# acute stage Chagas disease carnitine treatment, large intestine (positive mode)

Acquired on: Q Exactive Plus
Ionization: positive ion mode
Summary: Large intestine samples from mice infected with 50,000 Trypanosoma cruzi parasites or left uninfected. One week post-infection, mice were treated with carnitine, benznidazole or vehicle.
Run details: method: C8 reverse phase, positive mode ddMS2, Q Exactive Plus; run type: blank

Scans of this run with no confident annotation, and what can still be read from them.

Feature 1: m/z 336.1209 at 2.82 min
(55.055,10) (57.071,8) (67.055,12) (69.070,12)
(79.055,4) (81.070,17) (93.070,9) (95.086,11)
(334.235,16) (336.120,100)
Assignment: [M+Na]+ of C18H19NO4, probably Coumarin 314, CCOC(=O)c1cc2cc3c4c(c2oc1=O)CCCN4CCC3. Another ion of the same compound would help confirm this.

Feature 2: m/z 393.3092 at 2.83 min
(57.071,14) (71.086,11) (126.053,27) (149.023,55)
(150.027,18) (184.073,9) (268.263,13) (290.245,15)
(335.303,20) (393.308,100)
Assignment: Ion formula probably C21H42N2NaO3+. Another ion of the same compound would help confirm this.

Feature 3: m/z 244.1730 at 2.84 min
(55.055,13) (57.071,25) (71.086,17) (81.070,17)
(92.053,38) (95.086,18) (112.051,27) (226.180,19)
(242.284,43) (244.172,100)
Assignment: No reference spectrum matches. No formula scored well. Small ions: 95.086 C7H11+, 81.070 C6H9+, 71.086 C5H11+, 57.071 C4H9+, 55.055 C4H7+.

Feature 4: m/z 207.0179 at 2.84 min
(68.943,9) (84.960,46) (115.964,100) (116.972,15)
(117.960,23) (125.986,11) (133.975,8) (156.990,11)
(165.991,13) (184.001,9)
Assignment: Reads as inorganic or metal-containing ion.

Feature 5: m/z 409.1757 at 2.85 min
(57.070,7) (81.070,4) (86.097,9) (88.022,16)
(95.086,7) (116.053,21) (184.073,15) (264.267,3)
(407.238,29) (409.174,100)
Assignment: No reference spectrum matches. No formula scored well. Small ions: 95.086 C7H11+, 86.097 C5H12N+, 81.070 C6H9+, 57.070 C4H9+.

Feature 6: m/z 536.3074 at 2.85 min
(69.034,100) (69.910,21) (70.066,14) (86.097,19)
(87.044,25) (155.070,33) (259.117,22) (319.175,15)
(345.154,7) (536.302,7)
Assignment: Ion formula probably C25H46NO11+.

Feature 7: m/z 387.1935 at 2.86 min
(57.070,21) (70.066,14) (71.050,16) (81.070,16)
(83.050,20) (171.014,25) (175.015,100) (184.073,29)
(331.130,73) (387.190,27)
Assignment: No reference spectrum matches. No formula scored well. Precursor loses C4H8 to 331.130. Small ions: 83.050 C5H7O+, 81.070 C6H9+, 71.050 C4H7O+, 70.066 C4H8N+, 57.070 C4H9+.

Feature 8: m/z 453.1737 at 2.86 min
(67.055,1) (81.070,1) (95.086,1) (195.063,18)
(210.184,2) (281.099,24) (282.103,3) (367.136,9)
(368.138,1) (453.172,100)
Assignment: [M+Na]+ of C20H30O10; best candidate, uncertain: CC1CC(=O)OC(C)CC(=O)OC(C)CC(=O)OC(C)CC(=O)OC(C)CC(=O)O1. Likely class: Carboxylic acids and derivatives.
Chance of each structure for C20H30O10 [M+Na]+: CC1CC(=O)OC(C)CC(=O)OC(C)CC(=O)OC(C)CC(=O)OC(C)CC(=O)O1 (0.50) | CCC1OC(=O)C(CC)OC(=O)C(CC)OC(=O)C(CC)OC(=O)C(CC)OC1=O (0.04) | other (0.46)

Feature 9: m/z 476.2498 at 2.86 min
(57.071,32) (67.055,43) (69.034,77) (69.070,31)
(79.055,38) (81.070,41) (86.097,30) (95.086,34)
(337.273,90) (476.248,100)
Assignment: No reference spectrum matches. Ranked ion formulas (unconfirmed): C22H38NO10+, score 0.89. Assuming C22H38NO10+: main product ions: 95.086 C7H11+, 81.070 C6H9+, 79.055 C6H7+, 69.034 C4H5O+, 67.055 C5H7+, 57.071 C4H9+.

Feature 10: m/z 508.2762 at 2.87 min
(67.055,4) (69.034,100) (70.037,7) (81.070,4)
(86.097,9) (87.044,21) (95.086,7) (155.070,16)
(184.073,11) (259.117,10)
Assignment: C23H42NO11+; most likely C23H38O11 as [M+NH4]+. No structure assigned.
Chance of each structure for C23H38O11 [M+NH4]+: CC(O)CC(=O)OC(C)CC(=O)OC(C)CC(=O)OC(C)CC(=O)OC(C)CC(=O)OC(C)C (in silico) (0.17) | other (0.83)

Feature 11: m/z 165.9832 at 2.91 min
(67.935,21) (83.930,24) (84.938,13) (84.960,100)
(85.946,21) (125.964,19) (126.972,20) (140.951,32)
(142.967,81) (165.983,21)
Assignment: Reads as inorganic or metal-containing ion.

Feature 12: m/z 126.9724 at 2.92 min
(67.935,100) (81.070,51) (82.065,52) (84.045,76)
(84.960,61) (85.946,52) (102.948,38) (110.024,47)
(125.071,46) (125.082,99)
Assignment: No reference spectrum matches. No formula scored well.

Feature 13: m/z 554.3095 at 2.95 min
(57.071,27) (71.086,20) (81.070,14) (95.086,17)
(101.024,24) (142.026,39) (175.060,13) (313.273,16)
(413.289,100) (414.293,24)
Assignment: Likely the lipid PE 20:1;O2 (C25H48NO10P, [M+H]+).

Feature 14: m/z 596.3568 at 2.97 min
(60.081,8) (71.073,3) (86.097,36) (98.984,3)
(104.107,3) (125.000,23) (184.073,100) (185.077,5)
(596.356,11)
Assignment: Likely the lipid PC 20:1;O2 (C28H54NO10P, [M+H]+).

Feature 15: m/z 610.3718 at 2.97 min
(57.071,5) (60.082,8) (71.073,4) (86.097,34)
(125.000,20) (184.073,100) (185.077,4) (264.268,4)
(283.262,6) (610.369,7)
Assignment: Assigned ions: 184.073 C5H15NO4P+, 125.000 C2H6O4P+, 86.097 C5H12N+, 60.082 C3H10N+. Tentatively the lipid PC 21:1;O2 (C29H56NO10P, [M+H]+).
